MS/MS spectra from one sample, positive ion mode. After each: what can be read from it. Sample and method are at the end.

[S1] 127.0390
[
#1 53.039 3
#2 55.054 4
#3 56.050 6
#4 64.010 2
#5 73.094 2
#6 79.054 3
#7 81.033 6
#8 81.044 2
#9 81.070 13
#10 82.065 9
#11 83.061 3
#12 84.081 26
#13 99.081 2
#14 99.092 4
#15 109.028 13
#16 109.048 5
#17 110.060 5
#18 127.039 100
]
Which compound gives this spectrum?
Neutral losses: H2O to 109.028, CH2O2 to 81.033, C2H2O3 to 53.039. Low-mass fragments fit 109.028 C6H5O2+, 81.044 C4H5N2+, 81.033 C5H5O+, 79.054 C6H7+, 55.054 C4H7+, 53.039 C4H5+. Observed at 130 s.

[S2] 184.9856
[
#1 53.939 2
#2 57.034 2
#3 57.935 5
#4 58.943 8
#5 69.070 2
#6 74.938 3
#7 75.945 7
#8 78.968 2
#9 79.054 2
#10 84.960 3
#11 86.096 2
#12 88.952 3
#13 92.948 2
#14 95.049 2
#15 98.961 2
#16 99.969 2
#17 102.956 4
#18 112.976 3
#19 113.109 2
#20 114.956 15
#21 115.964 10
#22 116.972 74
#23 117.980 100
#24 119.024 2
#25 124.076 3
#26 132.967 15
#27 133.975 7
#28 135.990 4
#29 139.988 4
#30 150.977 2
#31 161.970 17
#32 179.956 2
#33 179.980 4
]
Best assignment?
Likely inorganic or metal-containing ion. Estimated probability 0.80. Observed at 130 s.

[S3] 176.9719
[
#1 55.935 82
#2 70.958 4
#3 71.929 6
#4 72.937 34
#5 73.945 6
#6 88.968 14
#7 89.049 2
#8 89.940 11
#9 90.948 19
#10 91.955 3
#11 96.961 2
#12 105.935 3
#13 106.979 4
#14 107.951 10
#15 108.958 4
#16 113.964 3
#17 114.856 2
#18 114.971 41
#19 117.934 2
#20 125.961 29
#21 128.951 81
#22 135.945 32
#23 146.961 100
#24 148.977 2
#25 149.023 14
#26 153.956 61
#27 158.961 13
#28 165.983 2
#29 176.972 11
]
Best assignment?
Likely inorganic or metal-containing ion. Estimated probability 0.80. Observed at 133 s.

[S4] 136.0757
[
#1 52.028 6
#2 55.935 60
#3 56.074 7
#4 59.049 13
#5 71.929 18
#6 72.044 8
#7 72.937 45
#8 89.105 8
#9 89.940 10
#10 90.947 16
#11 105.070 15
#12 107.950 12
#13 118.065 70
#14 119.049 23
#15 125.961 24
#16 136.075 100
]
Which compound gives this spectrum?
The ion is C8H10NO+. May be an in-source fragment. Observed at 134 s.

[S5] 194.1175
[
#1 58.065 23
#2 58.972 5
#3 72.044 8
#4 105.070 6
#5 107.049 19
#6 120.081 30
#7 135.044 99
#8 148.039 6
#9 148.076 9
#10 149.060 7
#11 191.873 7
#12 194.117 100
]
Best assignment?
Tentatively (4-carboxyphenyl)methyl-trimethylazanium, C[N+](C)(C)Cc1ccc(C(=O)O)cc1 (C11H16NO2, [M]+). Estimated probability 0.54. Observed at 135 s.
Annotated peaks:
- 58.065 C3H8N+
- 72.044 C3H6NO+
- 105.070 C8H9+ loss of C3H7NO2
- 107.049 C7H7O+ loss of C4H9NO
- 120.081 C8H10N+ loss of C3H6O2
- 135.044 C8H7O2+ loss of C3H9N
- 148.076 C9H10NO+ loss of C2H6O
- 149.060 C9H9O2+ loss of C2H7N
- 194.117 C11H16NO2+ precursor
Structure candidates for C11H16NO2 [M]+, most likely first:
- (4-carboxyphenyl)methyl-trimethylazanium, C[N+](C)(C)Cc1ccc(C(=O)O)cc1 54%
- (3-carboxyphenyl)methyl-trimethylazanium, C[N+](C)(C)Cc1cccc(C(=O)O)c1 6%
- other 40%

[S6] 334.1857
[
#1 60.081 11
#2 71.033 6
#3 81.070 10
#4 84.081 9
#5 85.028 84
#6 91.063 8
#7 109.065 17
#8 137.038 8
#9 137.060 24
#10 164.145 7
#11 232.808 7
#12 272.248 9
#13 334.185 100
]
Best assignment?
Tentatively the lipid CAR 8:1;O3 (C15H27NO7, [M+H]+). Estimated probability 0.82. Observed at 137 s.
Annotated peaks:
- 60.081 C3H10N+
- 81.070 C6H9+
- 84.081 C5H10N+
- 85.028 C4H5O2+
- 109.065 C7H9O+
- 137.060 C8H9O2+
- 334.185 C15H28NO7+ precursor

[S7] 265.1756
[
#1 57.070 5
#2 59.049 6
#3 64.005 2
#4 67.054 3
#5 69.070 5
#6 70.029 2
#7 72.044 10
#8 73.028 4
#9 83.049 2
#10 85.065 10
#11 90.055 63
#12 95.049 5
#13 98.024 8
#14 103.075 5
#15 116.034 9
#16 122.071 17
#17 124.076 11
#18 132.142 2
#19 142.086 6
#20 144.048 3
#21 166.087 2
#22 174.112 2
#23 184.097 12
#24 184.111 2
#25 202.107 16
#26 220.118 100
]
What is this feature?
C11H25N2O5+; most likely C11H21NO5 as [M+NH4]+. No structure assigned. Estimated probability 0.84. Observed at 141 s.
Annotated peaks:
- 57.070 C4H9+
- 59.049 C3H7O+
- 69.070 C5H9+
- 72.044 C3H6NO+
- 85.065 C5H9O+
- 90.055 C3H8NO2+
- 95.049 C6H7O+
- 98.024 C4H4NO2+
- 103.075 C5H11O2+
- 116.034 C4H6NO3+
- 124.076 C7H10NO+
- 142.086 C7H12NO2+
- 184.097 C9H14NO3+ loss of C2H11NO2
- 202.107 C9H16NO4+ loss of C2H9NO
- 220.118 C9H18NO5+ loss of C2H7N
Structure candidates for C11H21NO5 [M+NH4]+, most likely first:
- CCOC(=O)CCNC(=O)C(O)C(C)(C)CO 18%
- CCOCC(C)(C)C(O)C(=O)NCCC(=O)O 4%
- other 78%

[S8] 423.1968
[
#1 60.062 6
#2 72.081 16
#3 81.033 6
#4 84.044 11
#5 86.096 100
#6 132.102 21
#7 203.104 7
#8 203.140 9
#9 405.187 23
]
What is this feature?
C17H31N2O10+; most likely C17H30N2O10 as [M+H]+. No structure assigned. Likely class: Carboxylic acids and derivatives. Estimated probability 0.71. Observed at 143 s.
Annotated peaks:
- 72.081 C4H10N+
- 81.033 C5H5O+
- 84.044 C4H6NO+
- 86.096 C5H12N+
- 132.102 C6H14NO2+
- 405.187 C17H29N2O9+ loss of H2O

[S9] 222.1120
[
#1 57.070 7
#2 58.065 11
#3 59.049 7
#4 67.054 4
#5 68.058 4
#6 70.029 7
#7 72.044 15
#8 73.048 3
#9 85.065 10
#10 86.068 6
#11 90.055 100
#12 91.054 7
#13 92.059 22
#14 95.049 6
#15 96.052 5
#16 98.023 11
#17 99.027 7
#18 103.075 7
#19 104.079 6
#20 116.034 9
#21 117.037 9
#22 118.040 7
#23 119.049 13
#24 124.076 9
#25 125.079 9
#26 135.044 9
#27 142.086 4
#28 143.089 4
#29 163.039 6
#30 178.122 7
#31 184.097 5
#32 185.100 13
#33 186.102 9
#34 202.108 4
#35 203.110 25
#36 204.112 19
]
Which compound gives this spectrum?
Tentative composition C12H16NO3+. A better scan would help confirm this. Estimated probability 0.79. Observed at 145 s.
Annotated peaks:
- 57.070 C4H9+
- 58.065 C3H8N+
- 59.049 C3H7O+
- 67.054 C5H7+
- 70.029 C3H4NO+
- 72.044 C3H6NO+
- 85.065 C5H9O+
- 90.055 C3H8NO2+
- 91.054 C7H7+
- 95.049 C6H7O+
- 98.023 C4H4NO2+
- 103.075 C5H11O2+
- 116.034 C4H6NO3+
- 119.049 C8H7O+
- 124.076 C7H10NO+ loss of C5H6O2
- 135.044 C8H7O2+ loss of C4H9NO
- 163.039 C9H7O3+ loss of C3H9N
- 178.122 C11H16NO+ loss of CO2
- 184.097 C9H14NO3+ loss of C3H2

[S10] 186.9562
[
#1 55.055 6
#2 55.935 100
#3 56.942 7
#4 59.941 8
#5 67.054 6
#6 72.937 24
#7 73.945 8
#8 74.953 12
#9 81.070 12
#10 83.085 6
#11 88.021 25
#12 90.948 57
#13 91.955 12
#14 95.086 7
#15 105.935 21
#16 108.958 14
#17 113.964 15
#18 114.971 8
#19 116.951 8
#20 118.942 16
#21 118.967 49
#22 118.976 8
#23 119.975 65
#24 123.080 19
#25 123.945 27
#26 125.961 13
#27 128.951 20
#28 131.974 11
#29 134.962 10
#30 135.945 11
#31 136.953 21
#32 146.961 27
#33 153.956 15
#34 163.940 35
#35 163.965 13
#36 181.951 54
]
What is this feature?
Likely inorganic or metal-containing ion. Estimated probability 0.80. Observed at 146 s.

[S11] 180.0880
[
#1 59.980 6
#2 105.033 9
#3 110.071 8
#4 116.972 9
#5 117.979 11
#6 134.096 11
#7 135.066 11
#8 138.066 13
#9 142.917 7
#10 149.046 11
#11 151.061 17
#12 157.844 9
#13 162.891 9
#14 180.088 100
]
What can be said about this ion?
C7H10N5O+; most likely C7H9N5O as [M+H]+. No structure assigned. Observed at 148 s.

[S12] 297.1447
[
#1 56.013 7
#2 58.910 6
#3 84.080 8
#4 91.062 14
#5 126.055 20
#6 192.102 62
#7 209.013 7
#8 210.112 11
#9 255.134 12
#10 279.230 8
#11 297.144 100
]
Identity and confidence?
C14H21N2O5+; most likely C14H20N2O5 as [M+H]+. No structure assigned. A better scan would help confirm this. Estimated probability 0.86. Observed at 149 s.
Annotated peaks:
- 56.013 C2H2NO+
- 84.080 C5H10N+
- 126.055 C6H8NO2+
- 192.102 C11H14NO2+
- 210.112 C11H16NO3+ loss of C3H5NO2
- 255.134 C12H19N2O4+ loss of C2H2O
- 297.144 C14H21N2O5+ precursor

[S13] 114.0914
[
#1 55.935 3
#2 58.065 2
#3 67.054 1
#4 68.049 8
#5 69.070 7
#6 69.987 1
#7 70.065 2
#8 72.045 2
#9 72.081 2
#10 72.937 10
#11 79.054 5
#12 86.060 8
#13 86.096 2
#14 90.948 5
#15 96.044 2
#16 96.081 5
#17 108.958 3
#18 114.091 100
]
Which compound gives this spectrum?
C6H12NO+; most likely C6H11NO as [M+H]+. No structure assigned. Estimated probability 0.73. Observed at 153 s.
Annotated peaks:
- 58.065 C3H8N+ loss of C3H4O
- 67.054 C5H7+ loss of CH5NO
- 68.049 C4H6N+ loss of C2H6O
- 69.070 C5H9+ loss of CH3NO
- 70.065 C4H8N+ loss of C2H4O
- 72.045 C3H6NO+ loss of C3H6
- 72.081 C4H10N+ loss of C2H2O
- 79.054 C6H7+ loss of H2O + NH3
- 86.060 C4H8NO+ loss of C2H4
- 86.096 C5H12N+ loss of CO
- 96.081 C6H10N+ loss of H2O
- 114.091 C6H12NO+ precursor
Structure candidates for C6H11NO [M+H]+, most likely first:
- Caprolactam, OC1=NCCCCC1 42%
- cyclopentanecarboxamide, NC(=O)C1CCCC1 3%
- 2-hydroxyhexanenitrile, CCCCC(O)C#N 3%
- other 52%

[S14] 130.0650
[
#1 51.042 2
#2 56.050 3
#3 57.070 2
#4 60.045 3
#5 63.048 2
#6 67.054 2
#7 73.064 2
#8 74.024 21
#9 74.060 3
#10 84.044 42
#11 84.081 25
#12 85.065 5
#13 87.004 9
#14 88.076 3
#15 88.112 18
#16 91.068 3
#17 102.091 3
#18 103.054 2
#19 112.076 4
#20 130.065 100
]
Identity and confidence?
Tentative composition C9H8N+. This spectrum alone may not be enough to confirm it. Observed at 155 s.

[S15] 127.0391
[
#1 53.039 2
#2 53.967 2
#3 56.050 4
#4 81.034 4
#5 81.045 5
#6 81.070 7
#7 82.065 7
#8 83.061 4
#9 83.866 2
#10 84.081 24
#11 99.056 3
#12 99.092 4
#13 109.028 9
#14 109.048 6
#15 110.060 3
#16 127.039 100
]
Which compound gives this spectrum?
Neutral losses: H2O to 109.028, CH2O2 to 81.034. Low-mass fragments fit 109.028 C6H5O2+, 81.045 C4H5N2+, 81.034 C5H5O+, 53.039 C4H5+. Observed at 157 s.

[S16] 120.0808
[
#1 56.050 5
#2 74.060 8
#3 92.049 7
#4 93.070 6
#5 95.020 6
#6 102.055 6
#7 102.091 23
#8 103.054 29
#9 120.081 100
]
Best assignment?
The ion is C8H10N+. A better scan would help confirm this. Estimated probability 0.98. Observed at 157 s.
Annotated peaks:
- 56.050 C3H6N+ loss of C5H4
- 92.049 C6H6N+ loss of C2H4
- 93.070 C7H9+ loss of HCN
- 103.054 C8H7+ loss of NH3
- 120.081 C8H10N+ precursor

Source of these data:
Organism or sample type: Mus musculus
Instrument: Q Exactive
Study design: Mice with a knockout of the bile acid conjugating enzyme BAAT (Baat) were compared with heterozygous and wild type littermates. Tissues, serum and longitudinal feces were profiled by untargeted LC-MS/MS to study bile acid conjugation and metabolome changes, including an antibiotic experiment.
Genotype: Baat knockout
Extract: 70% methanol
Material: kidney
Dataset: BAAT knockout mouse metabolome
Tags: Mouse, bile acid, BAAT
Accession: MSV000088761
